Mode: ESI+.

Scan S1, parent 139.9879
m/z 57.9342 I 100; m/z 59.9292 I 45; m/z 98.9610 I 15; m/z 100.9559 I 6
Likely inorganic or metal-containing ion. A better scan would help confirm this. Estimated probability 0.78. Eluted at 8.3 min.

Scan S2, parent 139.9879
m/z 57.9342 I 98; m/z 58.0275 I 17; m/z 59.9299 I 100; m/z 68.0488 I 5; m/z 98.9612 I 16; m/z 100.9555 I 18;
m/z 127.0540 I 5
Likely inorganic or metal-containing ion. Estimated probability 0.80. Eluted at 8.3 min.

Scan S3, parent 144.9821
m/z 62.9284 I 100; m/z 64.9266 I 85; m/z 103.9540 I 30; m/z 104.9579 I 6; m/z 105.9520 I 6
Likely inorganic or metal-containing ion. Estimated probability 0.80. Eluted at 8.4 min.

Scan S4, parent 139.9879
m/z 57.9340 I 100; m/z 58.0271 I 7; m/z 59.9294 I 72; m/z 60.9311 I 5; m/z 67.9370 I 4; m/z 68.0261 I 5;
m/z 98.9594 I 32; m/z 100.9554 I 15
Likely inorganic or metal-containing ion. Estimated probability 0.80. Eluted at 8.4 min.

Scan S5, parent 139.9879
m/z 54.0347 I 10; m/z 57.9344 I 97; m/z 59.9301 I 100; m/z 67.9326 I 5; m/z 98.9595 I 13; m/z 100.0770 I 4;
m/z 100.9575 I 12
Likely inorganic or metal-containing ion. Estimated probability 0.80. Eluted at 8.4 min.

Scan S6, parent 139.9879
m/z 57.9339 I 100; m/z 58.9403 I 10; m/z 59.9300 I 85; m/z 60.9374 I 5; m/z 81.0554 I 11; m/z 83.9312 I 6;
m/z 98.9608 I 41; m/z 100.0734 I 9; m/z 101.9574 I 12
Likely inorganic or metal-containing ion. A better scan would help confirm this. Estimated probability 0.78. Eluted at 8.5 min.

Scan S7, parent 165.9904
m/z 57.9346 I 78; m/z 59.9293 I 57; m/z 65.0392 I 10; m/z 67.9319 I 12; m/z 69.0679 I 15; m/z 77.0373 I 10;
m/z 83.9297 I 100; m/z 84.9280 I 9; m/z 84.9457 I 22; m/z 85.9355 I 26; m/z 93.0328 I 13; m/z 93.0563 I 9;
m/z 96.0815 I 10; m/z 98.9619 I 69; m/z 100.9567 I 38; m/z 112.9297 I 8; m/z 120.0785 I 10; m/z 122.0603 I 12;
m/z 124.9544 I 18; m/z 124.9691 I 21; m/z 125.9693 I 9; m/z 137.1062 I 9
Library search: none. No confident formula. Eluted at 8.5 min.

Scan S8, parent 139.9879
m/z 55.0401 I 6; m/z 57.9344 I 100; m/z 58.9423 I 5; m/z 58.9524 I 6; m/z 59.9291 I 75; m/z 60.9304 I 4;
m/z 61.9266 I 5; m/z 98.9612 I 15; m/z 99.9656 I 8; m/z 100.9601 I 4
Likely inorganic or metal-containing ion. Estimated probability 0.80. Eluted at 8.6 min.

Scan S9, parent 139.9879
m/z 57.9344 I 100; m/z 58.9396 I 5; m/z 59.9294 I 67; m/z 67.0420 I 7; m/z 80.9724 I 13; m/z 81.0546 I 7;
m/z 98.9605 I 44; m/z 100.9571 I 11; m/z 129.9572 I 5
Likely inorganic or metal-containing ion. A better scan would help confirm this. Estimated probability 0.78. Eluted at 8.6 min.

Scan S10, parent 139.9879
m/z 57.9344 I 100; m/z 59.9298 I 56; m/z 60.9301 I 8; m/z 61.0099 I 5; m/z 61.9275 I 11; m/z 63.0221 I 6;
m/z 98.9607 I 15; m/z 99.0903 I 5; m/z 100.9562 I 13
Likely inorganic or metal-containing ion. Estimated probability 0.80. Eluted at 8.6 min.

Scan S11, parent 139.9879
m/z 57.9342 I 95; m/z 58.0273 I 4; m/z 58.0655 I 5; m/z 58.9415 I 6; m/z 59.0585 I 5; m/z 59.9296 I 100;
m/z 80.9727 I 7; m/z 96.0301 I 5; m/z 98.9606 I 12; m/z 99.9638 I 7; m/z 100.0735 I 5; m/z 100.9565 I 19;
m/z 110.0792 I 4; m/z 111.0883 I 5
Likely inorganic or metal-containing ion. A better scan would help confirm this. Estimated probability 0.78. Eluted at 8.7 min.

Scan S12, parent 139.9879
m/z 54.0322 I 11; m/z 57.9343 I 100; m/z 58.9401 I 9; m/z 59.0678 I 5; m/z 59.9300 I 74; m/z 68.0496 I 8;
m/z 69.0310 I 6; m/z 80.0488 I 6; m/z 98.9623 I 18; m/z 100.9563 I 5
Likely inorganic or metal-containing ion. Estimated probability 0.80. Eluted at 9.0 min.

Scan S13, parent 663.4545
m/z 57.0698 I 11 (C4H9+); m/z 59.0478 I 12; m/z 121.0134 I 57; m/z 122.0134 I 7; m/z 123.1146 I 7; m/z 145.0499 I 21;
m/z 146.0537 I 13; m/z 189.0748 I 14; m/z 373.2925 I 50; m/z 374.2931 I 11; m/z 439.2036 I 18 (C26H32O4P+); m/z 440.2048 I 9;
m/z 495.2643 I 98 (C30H40O4P+); m/z 496.2686 I 49; m/z 551.3284 I 100 (C34H48O4P+); m/z 552.3289 I 35; m/z 553.3309 I 7; m/z 607.3917 I 71 (C38H56O4P+ (loss of C4H8));
m/z 608.3941 I 29; m/z 609.3994 I 10; m/z 625.5708 I 30; m/z 626.5788 I 7
[M+H]+ of C42H63O4P; a weak lead is Tris(2,4-di-tert-butylphenyl)phosphate, CC(C)(C)c1ccc(OP(=O)(Oc2ccc(C(C)(C)C)cc2C(C)(C)C)Oc2ccc(C(C)(C)C)cc2C(C)(C)C)c(C(C)(C)C)c1 or something close to it. Likely class: Organic phosphoric acids and derivatives. Estimated probability 0.56. Eluted at 9.2 min.
Structure candidates for C42H63O4P [M+H]+, most likely first: Tris(2,4-di-tert-butylphenyl)phosphate, CC(C)(C)c1ccc(OP(=O)(Oc2ccc(C(C)(C)C)cc2C(C)(C)C)Oc2ccc(C(C)(C)C)cc2C(C)(C)C)c(C(C)(C)C)c1: 38%; tris(2,6-ditert-butylphenyl) phosphate, CC(C)(C)c1cccc(C(C)(C)C)c1OP(=O)(Oc1c(C(C)(C)C)cccc1C(C)(C)C)Oc1c(C(C)(C)C)cccc1C(C)(C)C: 9%; tris(2,3-ditert-butylphenyl) phosphate, CC(C)(C)c1cccc(OP(=O)(Oc2cccc(C(C)(C)C)c2C(C)(C)C)Oc2cccc(C(C)(C)C)c2C(C)(C)C)c1C(C)(C)C: 6%; tris(2,5-ditert-butylphenyl) phosphate, CC(C)(C)c1ccc(C(C)(C)C)c(OP(=O)(Oc2cc(C(C)(C)C)ccc2C(C)(C)C)Oc2cc(C(C)(C)C)ccc2C(C)(C)C)c1: 4%; something else: 43%

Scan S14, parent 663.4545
m/z 57.0677 I 9; m/z 117.0182 I 6; m/z 121.0132 I 69; m/z 122.0117 I 7; m/z 133.0113 I 6; m/z 145.0497 I 35;
m/z 147.0280 I 6; m/z 371.2798 I 11; m/z 373.2948 I 39; m/z 374.2916 I 21; m/z 439.2003 I 11 (C26H32O4P+); m/z 440.2078 I 7;
m/z 495.2647 I 100 (C30H40O4P+); m/z 496.2681 I 31; m/z 551.3282 I 94 (C34H48O4P+); m/z 552.3325 I 53 (C34H49O4P+•); m/z 553.3336 I 16; m/z 607.3891 I 55 (C38H56O4P+ (loss of C4H8));
m/z 608.3953 I 37 (C38H57O4P+•); m/z 625.5743 I 32; m/z 626.5782 I 15; m/z 663.4617 I 23
[M+H]+ of C42H63O4P; best candidate, uncertain: Tris(2,4-di-tert-butylphenyl)phosphate, CC(C)(C)c1ccc(OP(=O)(Oc2ccc(C(C)(C)C)cc2C(C)(C)C)Oc2ccc(C(C)(C)C)cc2C(C)(C)C)c(C(C)(C)C)c1. Likely class: Organic phosphoric acids and derivatives. Estimated probability 0.53. Eluted at 9.3 min.
Structure candidates for C42H63O4P [M+H]+, most likely first: Tris(2,4-di-tert-butylphenyl)phosphate, CC(C)(C)c1ccc(OP(=O)(Oc2ccc(C(C)(C)C)cc2C(C)(C)C)Oc2ccc(C(C)(C)C)cc2C(C)(C)C)c(C(C)(C)C)c1: 53%; tris(2,6-ditert-butylphenyl) phosphate, CC(C)(C)c1cccc(C(C)(C)C)c1OP(=O)(Oc1c(C(C)(C)C)cccc1C(C)(C)C)Oc1c(C(C)(C)C)cccc1C(C)(C)C: 9%; tris(2,5-ditert-butylphenyl) phosphate, CC(C)(C)c1ccc(C(C)(C)C)c(OP(=O)(Oc2cc(C(C)(C)C)ccc2C(C)(C)C)Oc2cc(C(C)(C)C)ccc2C(C)(C)C)c1: 4%; something else: 34%

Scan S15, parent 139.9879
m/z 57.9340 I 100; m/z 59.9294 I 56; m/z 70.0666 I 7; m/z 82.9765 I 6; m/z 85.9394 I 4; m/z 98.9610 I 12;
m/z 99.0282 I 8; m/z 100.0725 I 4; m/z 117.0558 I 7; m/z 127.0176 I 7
Likely inorganic or metal-containing ion. A better scan would help confirm this. Estimated probability 0.77. Eluted at 9.4 min.

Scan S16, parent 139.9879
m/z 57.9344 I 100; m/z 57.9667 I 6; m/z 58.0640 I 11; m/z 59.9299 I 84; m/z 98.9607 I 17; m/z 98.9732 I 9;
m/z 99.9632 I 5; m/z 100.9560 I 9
Likely inorganic or metal-containing ion. A better scan would help confirm this. Estimated probability 0.75. Eluted at 9.4 min.

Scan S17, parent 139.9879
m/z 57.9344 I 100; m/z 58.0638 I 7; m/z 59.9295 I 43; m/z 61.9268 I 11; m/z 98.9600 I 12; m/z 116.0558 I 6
Likely inorganic or metal-containing ion. A better scan would help confirm this. Estimated probability 0.78. Eluted at 9.5 min.

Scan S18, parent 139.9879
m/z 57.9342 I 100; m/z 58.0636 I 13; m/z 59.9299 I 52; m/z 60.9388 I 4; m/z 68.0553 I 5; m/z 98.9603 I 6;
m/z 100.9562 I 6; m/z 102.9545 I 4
Likely inorganic or metal-containing ion. Estimated probability 0.80. Eluted at 9.6 min.

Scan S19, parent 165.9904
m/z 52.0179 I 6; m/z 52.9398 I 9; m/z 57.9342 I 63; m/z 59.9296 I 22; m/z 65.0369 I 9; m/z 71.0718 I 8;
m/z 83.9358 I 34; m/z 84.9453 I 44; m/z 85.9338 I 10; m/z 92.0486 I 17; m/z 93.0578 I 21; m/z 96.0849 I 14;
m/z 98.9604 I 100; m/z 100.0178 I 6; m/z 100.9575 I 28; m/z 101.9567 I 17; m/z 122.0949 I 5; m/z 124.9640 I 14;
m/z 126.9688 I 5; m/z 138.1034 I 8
Likely inorganic or metal-containing ion. Estimated probability 0.80. Eluted at 9.6 min.

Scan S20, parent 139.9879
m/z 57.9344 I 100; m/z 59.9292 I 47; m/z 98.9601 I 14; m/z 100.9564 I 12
Likely inorganic or metal-containing ion. A better scan would help confirm this. Estimated probability 0.78. Eluted at 9.6 min.

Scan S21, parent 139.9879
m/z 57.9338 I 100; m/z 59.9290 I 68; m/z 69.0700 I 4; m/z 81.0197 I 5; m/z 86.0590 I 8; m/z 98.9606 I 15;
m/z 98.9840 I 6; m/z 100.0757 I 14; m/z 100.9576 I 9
Likely inorganic or metal-containing ion. A better scan would help confirm this. Estimated probability 0.78. Eluted at 9.6 min.

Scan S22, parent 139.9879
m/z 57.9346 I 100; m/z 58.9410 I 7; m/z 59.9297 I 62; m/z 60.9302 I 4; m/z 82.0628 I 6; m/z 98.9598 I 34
Likely inorganic or metal-containing ion. Estimated probability 0.80. Eluted at 9.7 min.

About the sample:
Organism: Mus musculus
Acquired on: 1200 series LC/MSD SL
Extract: acetonitrile
Material: co-culture of fallopian tube cells and ovarian tissue in agarose
Title: Norepinephrine extraction from mouse ovary
Tags: Norepinephrine, Ovary, Fallopian tube, Neurotransmitters, Catecholamines
Repository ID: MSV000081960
